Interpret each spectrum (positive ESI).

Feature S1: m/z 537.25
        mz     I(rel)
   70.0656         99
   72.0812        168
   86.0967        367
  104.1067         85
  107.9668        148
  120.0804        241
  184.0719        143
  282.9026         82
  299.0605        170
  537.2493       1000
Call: Small ions: 120.0804 C8H10N+, 104.1067 C5H14NO+, 86.0967 C5H12N+, 72.0812 C4H10N+, 70.0656 C4H8N+. Possible markers: 120.0804 (phenylalanine immonium), 104.1067 (choline), 70.0656 (proline immonium). RT = 11.8 min

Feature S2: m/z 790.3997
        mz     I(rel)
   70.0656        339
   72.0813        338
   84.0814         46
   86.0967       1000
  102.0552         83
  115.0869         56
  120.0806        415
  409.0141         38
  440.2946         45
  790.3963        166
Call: Small ions: 120.0806 C8H10N+, 115.0869 C5H11N2O+, 102.0552 C4H8NO2+, 86.0967 C5H12N+, 72.0813 C4H10N+, 70.0656 C4H8N+. Possible markers: 120.0806 (phenylalanine immonium), 86.0967 (leucine or isoleucine immonium), 70.0656 (proline immonium). RT = 11.8 min

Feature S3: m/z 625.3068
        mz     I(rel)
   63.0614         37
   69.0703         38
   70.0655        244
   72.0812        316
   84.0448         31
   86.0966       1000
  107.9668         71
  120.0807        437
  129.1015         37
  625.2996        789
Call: Small ions: 120.0807 C8H10N+, 86.0966 C5H12N+, 72.0812 C4H10N+, 70.0655 C4H8N+. Possible markers: 120.0807 (phenylalanine immonium), 86.0966 (leucine or isoleucine immonium), 70.0655 (proline immonium). RT = 11.8 min

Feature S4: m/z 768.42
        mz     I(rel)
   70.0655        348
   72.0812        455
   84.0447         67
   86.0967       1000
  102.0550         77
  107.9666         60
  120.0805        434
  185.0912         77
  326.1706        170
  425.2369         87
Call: Small ions: 120.0805 C8H10N+, 102.0550 C4H8NO2+, 86.0967 C5H12N+, 84.0447 C4H6NO+, 72.0812 C4H10N+, 70.0655 C4H8N+. Possible markers: 120.0805 (phenylalanine immonium), 86.0967 (leucine or isoleucine immonium), 70.0655 (proline immonium). RT = 11.9 min

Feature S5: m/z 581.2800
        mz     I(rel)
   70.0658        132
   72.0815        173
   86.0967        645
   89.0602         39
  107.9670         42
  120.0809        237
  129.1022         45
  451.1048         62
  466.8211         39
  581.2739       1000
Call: Small ions: 120.0809 C8H10N+, 89.0602 C4H9O2+, 86.0967 C5H12N+, 72.0815 C4H10N+, 70.0658 C4H8N+. Possible markers: 120.0809 (phenylalanine immonium), 86.0967 (leucine or isoleucine immonium), 70.0658 (proline immonium). RT = 11.9 min

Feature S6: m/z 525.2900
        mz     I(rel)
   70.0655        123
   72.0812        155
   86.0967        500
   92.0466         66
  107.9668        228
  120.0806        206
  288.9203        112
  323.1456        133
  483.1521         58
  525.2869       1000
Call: Small ions: 120.0806 C8H10N+, 86.0967 C5H12N+, 72.0812 C4H10N+, 70.0655 C4H8N+. Possible markers: 120.0806 (phenylalanine immonium), 86.0967 (leucine or isoleucine immonium), 70.0655 (proline immonium). RT = 11.9 min

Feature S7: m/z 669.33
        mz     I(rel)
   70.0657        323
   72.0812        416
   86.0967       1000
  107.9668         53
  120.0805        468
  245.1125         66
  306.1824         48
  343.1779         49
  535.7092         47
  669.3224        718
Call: Small ions: 120.0805 C8H10N+, 86.0967 C5H12N+, 72.0812 C4H10N+, 70.0657 C4H8N+. Possible markers: 120.0805 (phenylalanine immonium), 86.0967 (leucine or isoleucine immonium), 70.0657 (proline immonium). RT = 12.0 min

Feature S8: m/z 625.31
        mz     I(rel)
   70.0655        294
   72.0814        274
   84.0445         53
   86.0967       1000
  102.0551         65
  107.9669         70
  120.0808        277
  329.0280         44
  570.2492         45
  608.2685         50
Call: Small ions: 120.0808 C8H10N+, 102.0551 C4H8NO2+, 86.0967 C5H12N+, 84.0445 C4H6NO+, 72.0814 C4H10N+, 70.0655 C4H8N+. Possible markers: 120.0808 (phenylalanine immonium), 86.0967 (leucine or isoleucine immonium), 70.0655 (proline immonium). RT = 12.0 min

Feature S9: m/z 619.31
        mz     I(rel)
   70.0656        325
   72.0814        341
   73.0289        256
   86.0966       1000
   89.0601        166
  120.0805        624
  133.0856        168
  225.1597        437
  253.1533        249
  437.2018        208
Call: Small ions: 120.0805 C8H10N+, 89.0601 C4H9O2+, 86.0966 C5H12N+, 73.0289 C3H5O2+, 72.0814 C4H10N+, 70.0656 C4H8N+. Possible markers: 120.0805 (phenylalanine immonium), 89.0601 (polyethylene glycol unit), 86.0966 (leucine or isoleucine immonium). RT = 12.0 min

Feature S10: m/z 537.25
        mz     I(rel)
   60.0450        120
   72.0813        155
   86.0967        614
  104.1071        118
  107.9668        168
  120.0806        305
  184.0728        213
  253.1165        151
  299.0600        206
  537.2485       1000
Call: Small ions: 120.0806 C8H10N+, 104.1071 C5H14NO+, 86.0967 C5H12N+, 72.0813 C4H10N+, 60.0450 C2H6NO+. Possible markers: 120.0806 (phenylalanine immonium), 104.1071 (choline). RT = 12.0 min

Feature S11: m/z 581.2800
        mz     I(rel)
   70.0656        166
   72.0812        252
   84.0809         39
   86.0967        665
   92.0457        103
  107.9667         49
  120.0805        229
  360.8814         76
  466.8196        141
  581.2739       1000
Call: Small ions: 120.0805 C8H10N+, 86.0967 C5H12N+, 84.0809 C5H10N+, 72.0812 C4H10N+, 70.0656 C4H8N+. Possible markers: 120.0805 (phenylalanine immonium), 86.0967 (leucine or isoleucine immonium), 70.0656 (proline immonium). RT = 12.0 min

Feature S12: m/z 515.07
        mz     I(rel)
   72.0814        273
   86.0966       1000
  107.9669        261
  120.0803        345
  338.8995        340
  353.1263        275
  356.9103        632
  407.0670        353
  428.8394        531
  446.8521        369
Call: Likely inorganic or metal-containing ion. This scan alone may not settle the call. RT = 12.1 min

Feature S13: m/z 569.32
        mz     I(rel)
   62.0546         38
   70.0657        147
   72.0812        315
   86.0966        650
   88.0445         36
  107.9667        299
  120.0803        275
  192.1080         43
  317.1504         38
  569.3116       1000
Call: Small ions: 120.0803 C8H10N+, 86.0966 C5H12N+, 72.0812 C4H10N+, 70.0657 C4H8N+. Possible markers: 120.0803 (phenylalanine immonium), 86.0966 (leucine or isoleucine immonium), 70.0657 (proline immonium). RT = 12.1 min

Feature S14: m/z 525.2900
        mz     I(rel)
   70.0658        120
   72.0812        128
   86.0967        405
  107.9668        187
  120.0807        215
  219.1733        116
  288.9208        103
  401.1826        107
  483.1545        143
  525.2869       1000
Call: Small ions: 120.0807 C8H10N+, 86.0967 C5H12N+, 72.0812 C4H10N+, 70.0658 C4H8N+. Possible markers: 120.0807 (phenylalanine immonium), 86.0967 (leucine or isoleucine immonium), 70.0658 (proline immonium). RT = 12.1 min

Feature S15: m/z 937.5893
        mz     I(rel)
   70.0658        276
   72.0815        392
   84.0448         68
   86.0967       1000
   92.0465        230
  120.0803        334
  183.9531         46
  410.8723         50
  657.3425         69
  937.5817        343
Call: Small ions: 120.0803 C8H10N+, 86.0967 C5H12N+, 84.0448 C4H6NO+, 72.0815 C4H10N+, 70.0658 C4H8N+. Possible markers: 120.0803 (phenylalanine immonium), 86.0967 (leucine or isoleucine immonium), 70.0658 (proline immonium). RT = 12.1 min

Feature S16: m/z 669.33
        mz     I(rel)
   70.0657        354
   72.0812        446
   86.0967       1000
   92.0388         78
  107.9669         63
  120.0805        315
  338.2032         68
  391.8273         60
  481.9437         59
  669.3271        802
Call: Small ions: 120.0805 C8H10N+, 86.0967 C5H12N+, 72.0812 C4H10N+, 70.0657 C4H8N+. Possible markers: 120.0805 (phenylalanine immonium), 86.0967 (leucine or isoleucine immonium), 70.0657 (proline immonium). RT = 12.1 min

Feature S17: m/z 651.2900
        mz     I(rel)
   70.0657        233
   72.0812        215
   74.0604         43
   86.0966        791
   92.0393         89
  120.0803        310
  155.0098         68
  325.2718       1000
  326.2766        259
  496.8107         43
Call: Small ions: 86.0966 C5H12N+, 72.0812 C4H10N+, 70.0657 C4H8N+. Possible markers: 86.0966 (leucine or isoleucine immonium), 70.0657 (proline immonium). RT = 12.2 min

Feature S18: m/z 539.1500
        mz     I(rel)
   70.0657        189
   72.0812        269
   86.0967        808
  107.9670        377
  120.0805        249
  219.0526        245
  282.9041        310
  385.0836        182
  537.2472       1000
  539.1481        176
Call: Small ions: 120.0805 C8H10N+, 86.0967 C5H12N+, 72.0812 C4H10N+, 70.0657 C4H8N+. Possible markers: 120.0805 (phenylalanine immonium), 70.0657 (proline immonium). RT = 12.2 min

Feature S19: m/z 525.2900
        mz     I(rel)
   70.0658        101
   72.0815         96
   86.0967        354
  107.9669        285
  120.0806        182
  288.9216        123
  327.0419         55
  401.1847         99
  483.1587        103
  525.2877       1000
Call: Small ions: 120.0806 C8H10N+, 86.0967 C5H12N+, 72.0815 C4H10N+, 70.0658 C4H8N+. Possible markers: 120.0806 (phenylalanine immonium), 86.0967 (leucine or isoleucine immonium), 70.0658 (proline immonium). RT = 12.2 min

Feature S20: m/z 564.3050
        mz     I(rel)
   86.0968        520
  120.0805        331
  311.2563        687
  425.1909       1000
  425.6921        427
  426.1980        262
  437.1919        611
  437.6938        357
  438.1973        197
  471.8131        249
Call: Small ions: 120.0805 C8H10N+, 86.0968 C5H12N+. Possible markers: 120.0805 (phenylalanine immonium), 86.0968 (leucine or isoleucine immonium). RT = 12.2 min

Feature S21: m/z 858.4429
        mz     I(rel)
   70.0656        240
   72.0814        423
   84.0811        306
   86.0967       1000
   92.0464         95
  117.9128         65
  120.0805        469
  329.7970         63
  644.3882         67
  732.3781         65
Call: Small ions: 120.0805 C8H10N+, 86.0967 C5H12N+, 84.0811 C5H10N+, 72.0814 C4H10N+, 70.0656 C4H8N+. Possible markers: 120.0805 (phenylalanine immonium), 86.0967 (leucine or isoleucine immonium), 84.0811 (lysine or pipecolate immonium). RT = 12.2 min

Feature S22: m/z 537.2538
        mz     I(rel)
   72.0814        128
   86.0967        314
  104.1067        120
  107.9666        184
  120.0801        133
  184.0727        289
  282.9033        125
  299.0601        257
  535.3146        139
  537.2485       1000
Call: Small ions: 104.1067 C5H14NO+, 86.0967 C5H12N+, 72.0814 C4H10N+. Possible markers: 104.1067 (choline). RT = 12.2 min

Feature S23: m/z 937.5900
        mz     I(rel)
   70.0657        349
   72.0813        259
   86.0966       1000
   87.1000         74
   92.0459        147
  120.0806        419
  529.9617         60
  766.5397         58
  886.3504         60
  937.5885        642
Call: Small ions: 120.0806 C8H10N+, 86.0966 C5H12N+, 72.0813 C4H10N+, 70.0657 C4H8N+. Possible markers: 120.0806 (phenylalanine immonium), 86.0966 (leucine or isoleucine immonium), 70.0657 (proline immonium). RT = 12.2 min

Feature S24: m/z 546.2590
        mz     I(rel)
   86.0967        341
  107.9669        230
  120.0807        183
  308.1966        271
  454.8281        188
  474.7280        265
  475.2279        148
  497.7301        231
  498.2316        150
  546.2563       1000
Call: Small ions: 120.0807 C8H10N+, 86.0967 C5H12N+. Possible markers: 120.0807 (phenylalanine immonium), 86.0967 (leucine or isoleucine immonium). RT = 12.2 min

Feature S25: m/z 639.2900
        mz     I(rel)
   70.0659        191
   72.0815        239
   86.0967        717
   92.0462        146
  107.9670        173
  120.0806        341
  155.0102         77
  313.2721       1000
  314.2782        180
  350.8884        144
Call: Small ions: 120.0806 C8H10N+, 86.0967 C5H12N+, 72.0815 C4H10N+, 70.0659 C4H8N+. Possible markers: 120.0806 (phenylalanine immonium), 86.0967 (leucine or isoleucine immonium), 70.0659 (proline immonium). RT = 12.3 min

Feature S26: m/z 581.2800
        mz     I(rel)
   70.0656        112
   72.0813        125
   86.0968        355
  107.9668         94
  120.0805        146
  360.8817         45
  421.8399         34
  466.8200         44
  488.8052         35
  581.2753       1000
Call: Small ions: 120.0805 C8H10N+, 86.0968 C5H12N+, 72.0813 C4H10N+, 70.0656 C4H8N+. Possible markers: 120.0805 (phenylalanine immonium), 86.0968 (leucine or isoleucine immonium), 70.0656 (proline immonium). RT = 12.3 min

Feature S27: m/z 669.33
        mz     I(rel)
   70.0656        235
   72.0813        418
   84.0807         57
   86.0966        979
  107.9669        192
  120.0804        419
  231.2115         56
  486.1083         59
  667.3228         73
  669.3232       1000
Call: Small ions: 120.0804 C8H10N+, 86.0966 C5H12N+, 84.0807 C5H10N+, 72.0813 C4H10N+, 70.0656 C4H8N+. Possible markers: 120.0804 (phenylalanine immonium), 86.0966 (leucine or isoleucine immonium), 70.0656 (proline immonium). RT = 12.3 min

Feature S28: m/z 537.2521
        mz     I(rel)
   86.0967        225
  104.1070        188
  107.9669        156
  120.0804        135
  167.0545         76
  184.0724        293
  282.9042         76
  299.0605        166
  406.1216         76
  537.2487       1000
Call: Small ions: 120.0804 C8H10N+, 104.1070 C5H14NO+, 86.0967 C5H12N+. Possible markers: 120.0804 (phenylalanine immonium), 104.1070 (choline). RT = 12.3 min

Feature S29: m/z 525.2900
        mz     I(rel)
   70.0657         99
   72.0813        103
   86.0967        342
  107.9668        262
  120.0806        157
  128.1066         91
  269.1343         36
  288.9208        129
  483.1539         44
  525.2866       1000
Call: Small ions: 120.0806 C8H10N+, 86.0967 C5H12N+, 72.0813 C4H10N+, 70.0657 C4H8N+. Possible markers: 120.0806 (phenylalanine immonium), 86.0967 (leucine or isoleucine immonium), 70.0657 (proline immonium). RT = 12.3 min

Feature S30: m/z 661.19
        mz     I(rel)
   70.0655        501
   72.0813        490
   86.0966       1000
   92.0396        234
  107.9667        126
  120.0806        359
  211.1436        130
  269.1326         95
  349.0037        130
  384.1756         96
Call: Small ions: 120.0806 C8H10N+, 86.0966 C5H12N+, 72.0813 C4H10N+, 70.0655 C4H8N+. Possible markers: 120.0806 (phenylalanine immonium), 86.0966 (leucine or isoleucine immonium), 70.0655 (proline immonium). RT = 12.3 min

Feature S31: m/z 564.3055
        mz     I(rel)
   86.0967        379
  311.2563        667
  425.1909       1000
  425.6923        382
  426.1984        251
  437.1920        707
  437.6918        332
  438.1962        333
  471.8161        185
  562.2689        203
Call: Small ions: 86.0967 C5H12N+. Possible markers: 86.0967 (leucine or isoleucine immonium). RT = 12.3 min

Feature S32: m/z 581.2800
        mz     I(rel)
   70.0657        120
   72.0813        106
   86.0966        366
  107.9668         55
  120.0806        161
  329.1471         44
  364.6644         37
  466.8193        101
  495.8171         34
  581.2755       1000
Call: Small ions: 120.0806 C8H10N+, 86.0966 C5H12N+, 72.0813 C4H10N+, 70.0657 C4H8N+. Possible markers: 120.0806 (phenylalanine immonium), 86.0966 (leucine or isoleucine immonium), 70.0657 (proline immonium). RT = 12.4 min

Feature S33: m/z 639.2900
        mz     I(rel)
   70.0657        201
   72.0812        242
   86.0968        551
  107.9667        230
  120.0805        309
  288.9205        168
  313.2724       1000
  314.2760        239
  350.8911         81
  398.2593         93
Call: Small ions: 120.0805 C8H10N+, 86.0968 C5H12N+, 72.0812 C4H10N+, 70.0657 C4H8N+. Possible markers: 120.0805 (phenylalanine immonium), 86.0968 (leucine or isoleucine immonium), 70.0657 (proline immonium). RT = 12.4 min

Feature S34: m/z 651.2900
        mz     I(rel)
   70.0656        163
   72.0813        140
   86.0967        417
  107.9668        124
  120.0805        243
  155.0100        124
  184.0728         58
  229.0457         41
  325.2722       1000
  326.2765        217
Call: Small ions: 120.0805 C8H10N+, 86.0967 C5H12N+, 72.0813 C4H10N+, 70.0656 C4H8N+. Possible markers: 120.0805 (phenylalanine immonium), 70.0656 (proline immonium). RT = 12.4 min

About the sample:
Sample origin: Nostoc punctiforme
Instrument: Q Exactive
Preparation in this study: Colonies and surrounding agar extracted; analysed by UPLC-MS on a Q Exactive.
Extract: agar surrounding colonies
Genotype: wild type
Strain: ATCC 29133 (PCC 73102)
Project: Nostoc punctiforme ATCC 29133
